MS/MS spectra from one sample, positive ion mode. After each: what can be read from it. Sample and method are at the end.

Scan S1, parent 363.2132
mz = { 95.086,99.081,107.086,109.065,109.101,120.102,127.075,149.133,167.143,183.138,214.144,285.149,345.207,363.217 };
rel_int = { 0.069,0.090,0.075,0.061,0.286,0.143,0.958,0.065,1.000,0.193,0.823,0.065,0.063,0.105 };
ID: Ion formula probably C19H32NaO5+. Another ion of the same compound would help confirm this. Estimated probability 0.54. It comes off at 555 s.
Annotated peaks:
- 95.086 C7H11+
- 99.081 C6H11O+
- 107.086 C8H11+
- 109.065 C7H9O+
- 109.101 C8H13+
- 127.075 C7H11O2+
- 149.133 C11H17+
- 167.143 C11H19O+
- 183.138 C11H19O2+
- 363.217 C19H32NaO5+ precursor

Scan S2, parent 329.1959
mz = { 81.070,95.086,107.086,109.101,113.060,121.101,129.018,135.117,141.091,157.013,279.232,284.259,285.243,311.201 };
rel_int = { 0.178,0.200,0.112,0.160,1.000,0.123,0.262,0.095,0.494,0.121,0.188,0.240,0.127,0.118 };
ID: Ion formula probably C17H29O6+. Estimated probability 0.56. It comes off at 620 s.
Annotated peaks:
- 81.070 C6H9+
- 95.086 C7H11+
- 107.086 C8H11+
- 109.101 C8H13+
- 113.060 C6H9O2+
- 121.101 C9H13+
- 129.018 C5H5O4+
- 135.117 C10H15+
- 141.091 C8H13O2+
- 157.013 C6H5O5+

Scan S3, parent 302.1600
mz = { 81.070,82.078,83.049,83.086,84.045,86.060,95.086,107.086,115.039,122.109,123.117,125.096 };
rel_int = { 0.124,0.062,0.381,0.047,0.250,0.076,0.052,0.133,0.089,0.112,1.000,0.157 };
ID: Ion formula probably C14H24NO6+. Estimated probability 0.53. It comes off at 589 s.
Annotated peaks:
- 81.070 C6H9+
- 83.049 C5H7O+
- 83.086 C6H11+
- 84.045 C4H6NO+
- 86.060 C4H8NO+
- 95.086 C7H11+
- 107.086 C8H11+
- 115.039 C5H7O3+
- 123.117 C9H15+
- 125.096 C8H13O+

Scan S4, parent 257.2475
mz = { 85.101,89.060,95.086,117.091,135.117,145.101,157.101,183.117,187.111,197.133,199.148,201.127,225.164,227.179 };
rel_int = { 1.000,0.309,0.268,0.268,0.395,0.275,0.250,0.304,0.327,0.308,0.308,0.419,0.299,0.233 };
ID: The ion is C16H33O2+. It comes off at 661 s.

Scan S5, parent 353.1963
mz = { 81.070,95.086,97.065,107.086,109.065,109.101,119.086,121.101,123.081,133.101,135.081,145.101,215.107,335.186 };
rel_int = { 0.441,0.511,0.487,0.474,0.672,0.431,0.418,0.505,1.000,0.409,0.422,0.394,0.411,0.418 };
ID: Ion C19H29O6+, likely [M+H]+ of C19H28O6; structure open. Estimated probability 0.83. It comes off at 492 s.
Annotated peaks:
- 81.070 C6H9+
- 95.086 C7H11+
- 97.065 C6H9O+
- 107.086 C8H11+
- 109.065 C7H9O+
- 109.101 C8H13+
- 119.086 C9H11+
- 121.101 C9H13+
- 123.081 C8H11O+
- 133.101 C10H13+
- 135.081 C9H11O+
- 145.101 C11H13+
- 335.186 C19H27O5+ (loss of H2O)

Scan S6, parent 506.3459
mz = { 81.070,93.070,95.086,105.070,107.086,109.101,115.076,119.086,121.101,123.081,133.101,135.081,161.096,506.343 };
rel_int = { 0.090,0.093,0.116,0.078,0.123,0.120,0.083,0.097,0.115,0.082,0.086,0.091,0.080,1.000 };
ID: Ion C27H49NNaO6+, likely [M+Na]+ of C27H49NO6; structure open. Another ion of the same compound would help confirm this. Estimated probability 0.75. It comes off at 600 s.
Annotated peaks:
- 81.070 C6H9+
- 93.070 C7H9+
- 95.086 C7H11+
- 105.070 C8H9+
- 107.086 C8H11+
- 109.101 C8H13+
- 115.076 C6H11O2+
- 119.086 C9H11+
- 121.101 C9H13+
- 123.081 C8H11O+
- 133.101 C10H13+
- 135.081 C9H11O+
- 161.096 C11H13O+
- 506.343 C27H49NNaO6+ precursor

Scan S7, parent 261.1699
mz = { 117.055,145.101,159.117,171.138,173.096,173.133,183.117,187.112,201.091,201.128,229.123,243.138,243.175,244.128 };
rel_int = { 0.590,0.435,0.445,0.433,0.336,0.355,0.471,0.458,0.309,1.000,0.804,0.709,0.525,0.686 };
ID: Ion C13H25O5+, likely [M+H]+ of C13H24O5; structure open. It comes off at 601 s.

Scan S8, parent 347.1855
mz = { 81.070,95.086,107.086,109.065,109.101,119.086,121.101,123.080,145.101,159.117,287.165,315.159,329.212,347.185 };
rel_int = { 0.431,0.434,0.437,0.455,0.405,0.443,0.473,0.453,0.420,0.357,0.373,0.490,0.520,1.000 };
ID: The ion is C20H27O5+. Estimated probability 0.99. It comes off at 589 s.
Annotated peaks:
- 81.070 C6H9+
- 95.086 C7H11+
- 107.086 C8H11+
- 109.065 C7H9O+
- 109.101 C8H13+
- 119.086 C9H11+
- 121.101 C9H13+
- 123.080 C8H11O+
- 145.101 C11H13+
- 159.117 C12H15+
- 287.165 C18H23O3+ (loss of C2H4O2)
- 315.159 C19H23O4+ (loss of CH4O)
- 347.185 C20H27O5+ precursor

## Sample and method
Source given for the study: environmental samples
MS platform: Q Exactive
Study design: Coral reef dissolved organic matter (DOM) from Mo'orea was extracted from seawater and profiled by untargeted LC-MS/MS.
Method: Q Exactive LC-MS/MS, PPL extract
Setting: coral reef, Mo'orea
Material: seawater DOM (PPL extract)
Project: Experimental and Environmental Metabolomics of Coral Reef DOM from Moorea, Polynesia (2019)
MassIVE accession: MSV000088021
